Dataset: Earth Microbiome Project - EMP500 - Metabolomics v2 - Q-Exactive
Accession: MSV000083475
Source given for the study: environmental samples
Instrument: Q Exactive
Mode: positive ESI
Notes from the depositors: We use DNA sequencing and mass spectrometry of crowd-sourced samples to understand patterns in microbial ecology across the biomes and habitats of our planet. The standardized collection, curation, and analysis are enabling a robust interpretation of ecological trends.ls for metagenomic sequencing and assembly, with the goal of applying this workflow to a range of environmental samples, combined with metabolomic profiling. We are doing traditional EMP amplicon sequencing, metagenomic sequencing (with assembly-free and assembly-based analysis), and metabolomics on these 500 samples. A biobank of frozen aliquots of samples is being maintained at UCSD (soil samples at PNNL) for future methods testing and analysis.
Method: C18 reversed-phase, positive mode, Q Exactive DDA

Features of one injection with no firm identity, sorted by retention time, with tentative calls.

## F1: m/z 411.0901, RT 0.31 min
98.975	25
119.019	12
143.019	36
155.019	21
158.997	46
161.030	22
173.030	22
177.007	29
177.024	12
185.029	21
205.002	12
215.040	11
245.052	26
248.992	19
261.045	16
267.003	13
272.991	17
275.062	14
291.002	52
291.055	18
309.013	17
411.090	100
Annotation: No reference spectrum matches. No confident formula.

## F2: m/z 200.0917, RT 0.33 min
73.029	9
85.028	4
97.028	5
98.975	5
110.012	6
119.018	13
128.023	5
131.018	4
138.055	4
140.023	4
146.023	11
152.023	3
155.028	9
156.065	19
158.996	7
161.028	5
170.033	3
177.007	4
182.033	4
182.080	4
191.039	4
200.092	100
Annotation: C9H14NO4+; most likely C9H13NO4 as [M+H]+. No structure assigned.

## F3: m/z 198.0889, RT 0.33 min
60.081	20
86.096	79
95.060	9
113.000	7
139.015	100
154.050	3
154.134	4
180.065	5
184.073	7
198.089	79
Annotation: Ion formula C6H17NO4P+; adduct and structure open. Estimated probability 1.00.
Fragment ions: 60.081 C3H10N+; 86.096 C5H12N+; 113.000 CH6O4P+ (C5H11N lost); 139.015 C3H8O4P+ (C3H9N lost); 184.073 C5H15NO4P+ (CH2 lost); 198.089 C6H17NO4P+ precursor
Chance of each structure for C6H16NO4P [M+H]+: 2-[hydroxy(methoxy)phosphoryl]oxyethyl-trimethylazanium, COP(=O)([O-])OCC[N+](C)(C)C 30%; other 70%

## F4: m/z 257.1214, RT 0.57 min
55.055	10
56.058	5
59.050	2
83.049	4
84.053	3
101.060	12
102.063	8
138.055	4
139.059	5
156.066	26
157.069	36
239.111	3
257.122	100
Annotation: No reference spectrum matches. No confident formula. By mass alone: 101.060 C5H9O2+, 83.049 C5H7O+, 59.050 C3H7O+.

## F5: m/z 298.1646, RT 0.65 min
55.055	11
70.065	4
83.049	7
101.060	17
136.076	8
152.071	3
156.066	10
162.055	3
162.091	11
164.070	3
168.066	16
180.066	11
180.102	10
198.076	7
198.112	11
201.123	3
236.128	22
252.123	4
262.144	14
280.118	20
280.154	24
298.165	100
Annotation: Tentative composition C15H24NO5+. Estimated probability 0.76.
Fragment ions: 55.055 C4H7+; 70.065 C4H8N+; 83.049 C5H7O+; 101.060 C5H9O2+; 136.076 C8H10NO+; 152.071 C8H10NO2+; 156.066 C7H10NO3+; 162.055 C9H8NO2+; 162.091 C10H12NO+; 164.070 C9H10NO2+; 168.066 C8H10NO3+; 180.066 C9H10NO3+; 180.102 C10H14NO2+; 198.076 C9H12NO4+; 198.112 C10H16NO3+; 236.128 C13H18NO3+ (C2H6O2 lost); 252.123 C13H18NO4+ (C2H6O lost); 262.144 C15H20NO3+ (2 H2O lost); 280.154 C15H22NO4+ (H2O lost); 298.165 C15H24NO5+ precursor

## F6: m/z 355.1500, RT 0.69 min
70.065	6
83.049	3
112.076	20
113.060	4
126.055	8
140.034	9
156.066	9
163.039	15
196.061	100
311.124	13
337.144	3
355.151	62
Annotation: C16H23N2O7+; most likely C16H22N2O7 as [M+H]+. No structure assigned. Estimated probability 0.77.
Fragment ions: 70.065 C4H8N+; 112.076 C6H10NO+; 113.060 C6H9O2+; 126.055 C6H8NO2+; 140.034 C6H6NO3+; 156.066 C7H10NO3+; 163.039 C9H7O3+; 196.061 C9H10NO4+; 311.124 C14H19N2O6+ (C2H4O lost); 355.151 C16H23N2O7+ precursor

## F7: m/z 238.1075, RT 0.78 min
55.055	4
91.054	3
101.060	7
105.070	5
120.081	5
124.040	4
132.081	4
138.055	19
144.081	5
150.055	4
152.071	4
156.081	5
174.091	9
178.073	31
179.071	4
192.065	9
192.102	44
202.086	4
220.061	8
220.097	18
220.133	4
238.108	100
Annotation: C12H16NO4+; most likely C12H15NO4 as [M+H]+. No structure assigned. Estimated probability 0.84.
Fragment ions: 55.055 C4H7+; 91.054 C7H7+; 101.060 C5H9O2+; 105.070 C8H9+; 120.081 C8H10N+; 124.040 C6H6NO2+; 132.081 C9H10N+; 138.055 C7H8NO2+; 144.081 C10H10N+ (C2H6O4 lost); 150.055 C8H8NO2+ (C4H8O2 lost); 152.071 C8H10NO2+ (C4H6O2 lost); 156.081 C11H10N+ (CH6O4 lost); 174.091 C11H12NO+ (CH2O2 + H2O lost); 179.071 C10H11O3+ (C2H5NO lost); 192.065 C10H10NO3+ (C2H6O lost); 192.102 C11H14NO2+ (CH2O2 lost); 202.086 C12H12NO2+ (2 H2O lost); 220.097 C12H14NO3+ (H2O lost); 238.108 C12H16NO4+ precursor

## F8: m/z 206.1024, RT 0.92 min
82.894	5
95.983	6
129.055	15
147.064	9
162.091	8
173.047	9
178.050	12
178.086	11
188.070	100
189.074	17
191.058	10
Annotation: Ion formula C8H16NO5+; adduct and structure open. This ion alone may not settle the call.

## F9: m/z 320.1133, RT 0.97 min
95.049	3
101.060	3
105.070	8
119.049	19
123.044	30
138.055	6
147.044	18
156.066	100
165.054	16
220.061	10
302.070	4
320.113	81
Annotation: Tentative composition C16H18NO6+. Estimated probability 0.58.
Fragment ions: 105.070 C8H9+; 119.049 C8H7O+; 123.044 C7H7O2+; 138.055 C7H8NO2+; 147.044 C9H7O2+; 156.066 C7H10NO3+; 165.054 C9H9O3+; 220.061 C11H10NO4+; 320.113 C16H18NO6+ precursor

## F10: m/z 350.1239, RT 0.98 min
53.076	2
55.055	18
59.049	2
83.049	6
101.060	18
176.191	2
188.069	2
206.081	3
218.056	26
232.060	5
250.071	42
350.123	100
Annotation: Tentative composition C17H20NO7+. This ion alone may not settle the call. Estimated probability 0.51.
Fragment ions: 55.055 C4H7+; 59.049 C3H7O+; 83.049 C5H7O+; 101.060 C5H9O2+; 206.081 C11H12NO3+; 232.060 C12H10NO4+; 250.071 C12H12NO5+; 350.123 C17H20NO7+ precursor

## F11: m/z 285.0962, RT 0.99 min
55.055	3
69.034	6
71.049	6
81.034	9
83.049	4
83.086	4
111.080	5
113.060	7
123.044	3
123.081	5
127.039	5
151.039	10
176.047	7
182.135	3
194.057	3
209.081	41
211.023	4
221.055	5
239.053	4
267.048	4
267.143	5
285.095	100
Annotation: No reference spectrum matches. Tentative formulas, best first: C13H17O7+, score 0.23. By mass alone: 127.039 C6H7O3+, 123.081 C8H11O+, 123.044 C7H7O2+, 113.060 C6H9O2+, 111.080 C7H11O+, 83.086 C6H11+, 83.049 C5H7O+, 81.034 C5H5O+, 71.049 C4H7O+, 69.034 C4H5O+, 55.055 C4H7+.

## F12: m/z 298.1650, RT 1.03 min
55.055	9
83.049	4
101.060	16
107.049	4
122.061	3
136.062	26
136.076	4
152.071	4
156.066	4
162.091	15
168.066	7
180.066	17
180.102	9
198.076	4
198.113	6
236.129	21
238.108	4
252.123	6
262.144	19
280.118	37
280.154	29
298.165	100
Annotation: Tentative composition C15H24NO5+. Estimated probability 0.76.
Fragment ions: 55.055 C4H7+; 83.049 C5H7O+; 101.060 C5H9O2+; 107.049 C7H7O+; 122.061 C7H8NO+; 136.076 C8H10NO+; 152.071 C8H10NO2+; 156.066 C7H10NO3+; 162.091 C10H12NO+; 168.066 C8H10NO3+; 180.066 C9H10NO3+; 180.102 C10H14NO2+; 198.076 C9H12NO4+; 198.113 C10H16NO3+; 236.129 C13H18NO3+ (C2H6O2 lost); 238.108 C12H16NO4+ (C3H8O lost); 252.123 C13H18NO4+ (C2H6O lost); 262.144 C15H20NO3+ (2 H2O lost); 280.154 C15H22NO4+ (H2O lost); 298.165 C15H24NO5+ precursor

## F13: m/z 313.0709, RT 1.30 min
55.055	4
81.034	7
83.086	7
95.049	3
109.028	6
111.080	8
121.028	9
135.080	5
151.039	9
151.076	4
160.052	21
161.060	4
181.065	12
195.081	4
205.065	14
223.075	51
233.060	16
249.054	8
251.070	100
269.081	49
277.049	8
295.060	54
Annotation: [M+H]+ of C17H12O6; a weak lead is O=C(O)c1cc(-c2ccc(O)c(O)c2)c2cc(O)c(O)cc2c1 or something close to it. Estimated probability 0.52.
Fragment ions: 81.034 C5H5O+; 109.028 C6H5O2+; 121.028 C7H5O2+; 151.039 C8H7O3+; 160.052 C10H8O2+•; 181.065 C13H9O+; 205.065 C15H9O+; 223.075 C15H11O2+ (C2H2O4 lost); 233.060 C16H9O2+ (CH4O4 lost); 249.054 C16H9O3+ (CH2O2 + H2O lost); 251.070 C16H11O3+ (CH2O3 lost); 269.081 C16H13O4+ (CO2 lost); 277.049 C17H9O4+ (2 H2O lost); 295.060 C17H11O5+ (H2O lost)
Chance of each structure for C17H12O6 [M+H]+: O=C(O)c1cc(-c2ccc(O)c(O)c2)c2cc(O)c(O)cc2c1 19%; O=C(O)c1ccc2c(-c3ccc(O)c(O)c3)cc(O)c(O)c2c1 4%; other 77%

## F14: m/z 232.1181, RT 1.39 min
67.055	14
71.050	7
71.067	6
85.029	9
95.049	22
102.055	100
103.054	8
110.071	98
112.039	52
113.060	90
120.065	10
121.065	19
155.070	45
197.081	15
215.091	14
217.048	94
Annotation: Tentative composition C10H18NO5+. Class: Carboxylic acids and derivatives. Estimated probability 0.87.
Fragment ions: 67.055 C5H7+; 71.050 C4H7O+; 85.029 C4H5O2+; 95.049 C6H7O+; 102.055 C4H8NO2+; 103.054 C8H7+; 112.039 C5H6NO2+; 113.060 C6H9O2+; 120.065 C4H10NO3+; 121.065 C8H9O+; 155.070 C8H11O3+ (C2H7NO2 lost); 197.081 C10H13O4+ (H2O + NH3 lost); 215.091 C10H15O5+ (NH3 lost)

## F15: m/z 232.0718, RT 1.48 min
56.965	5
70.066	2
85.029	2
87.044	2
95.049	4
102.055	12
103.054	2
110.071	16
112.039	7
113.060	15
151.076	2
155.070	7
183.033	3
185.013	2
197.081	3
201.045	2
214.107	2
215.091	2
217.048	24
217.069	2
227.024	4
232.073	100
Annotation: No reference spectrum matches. Tentative formulas, best first: C11H10N3O3+, score 0.74. The first would be C11H9N3O3 as [M+H]+. If C11H10N3O3+: main product ions: 112.039 C5H6NO2+, 103.054 C8H7+, 95.049 C6H7O+, 85.029 C4H5O2+.

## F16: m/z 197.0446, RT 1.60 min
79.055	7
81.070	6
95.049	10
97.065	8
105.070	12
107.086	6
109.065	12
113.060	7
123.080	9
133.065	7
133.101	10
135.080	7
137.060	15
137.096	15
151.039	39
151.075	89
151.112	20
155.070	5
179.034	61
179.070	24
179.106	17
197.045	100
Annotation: Tentative composition C9H9O5+.

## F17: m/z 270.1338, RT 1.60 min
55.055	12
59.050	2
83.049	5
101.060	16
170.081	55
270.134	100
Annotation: C13H20NO5+; most likely C13H19NO5 as [M+H]+. No structure assigned. Estimated probability 0.71.
Fragment ions: 55.055 C4H7+; 59.050 C3H7O+; 83.049 C5H7O+; 101.060 C5H9O2+; 170.081 C8H12NO3+; 270.134 C13H20NO5+ precursor

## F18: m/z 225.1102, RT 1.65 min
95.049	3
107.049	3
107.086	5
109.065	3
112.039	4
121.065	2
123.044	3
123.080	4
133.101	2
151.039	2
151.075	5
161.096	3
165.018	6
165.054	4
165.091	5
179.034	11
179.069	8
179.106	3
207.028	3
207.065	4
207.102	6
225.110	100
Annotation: Tentative composition C10H18NaO4+. This ion alone may not settle the call.

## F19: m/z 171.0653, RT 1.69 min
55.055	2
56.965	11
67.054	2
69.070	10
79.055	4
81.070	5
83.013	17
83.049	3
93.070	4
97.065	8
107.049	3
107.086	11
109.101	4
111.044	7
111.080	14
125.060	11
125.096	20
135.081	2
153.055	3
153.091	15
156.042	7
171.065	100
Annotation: Ion formula C8H11O4+; adduct and structure open. Estimated probability 1.00.
Fragment ions: 55.055 C4H7+; 67.054 C5H7+; 69.070 C5H9+; 79.055 C6H7+ (C2H4O4 lost); 81.070 C6H9+ (C2H2O4 lost); 83.013 C4H3O2+ (C4H8O2 lost); 83.049 C5H7O+ (C3H4O3 lost); 93.070 C7H9+ (CH2O4 lost); 97.065 C6H9O+ (C2H2O3 lost); 107.049 C7H7O+ (CH2O2 + H2O lost); 111.044 C6H7O2+ (C2H4O2 lost); 125.060 C7H9O2+ (CH2O2 lost); 153.055 C8H9O3+ (H2O lost); 156.042 C7H8O4+•; 171.065 C8H11O4+ precursor

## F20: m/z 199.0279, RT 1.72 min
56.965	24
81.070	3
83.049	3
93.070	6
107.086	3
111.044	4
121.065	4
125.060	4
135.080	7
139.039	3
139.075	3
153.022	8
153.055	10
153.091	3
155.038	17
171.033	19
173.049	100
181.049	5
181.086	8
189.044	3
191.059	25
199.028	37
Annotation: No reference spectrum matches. No confident formula. Precursor loses CO to 171.033, CO2 to 155.038. By mass alone: 153.055 C8H9O3+.

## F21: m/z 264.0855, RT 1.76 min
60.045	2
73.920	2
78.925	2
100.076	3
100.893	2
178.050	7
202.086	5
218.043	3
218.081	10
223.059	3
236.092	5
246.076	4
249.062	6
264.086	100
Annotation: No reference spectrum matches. No confident formula. Precursor loses H2O to 246.076, CO to 236.092, C2H6O to 218.043. By mass alone: 100.076 C5H10NO+, 60.045 C2H6NO+.

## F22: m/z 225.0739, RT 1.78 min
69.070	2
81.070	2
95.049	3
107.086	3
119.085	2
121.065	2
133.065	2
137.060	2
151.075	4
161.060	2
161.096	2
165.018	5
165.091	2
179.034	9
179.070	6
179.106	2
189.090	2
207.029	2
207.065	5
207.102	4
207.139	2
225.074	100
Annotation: Tentative composition C9H14NaO5+. This ion alone may not settle the call.
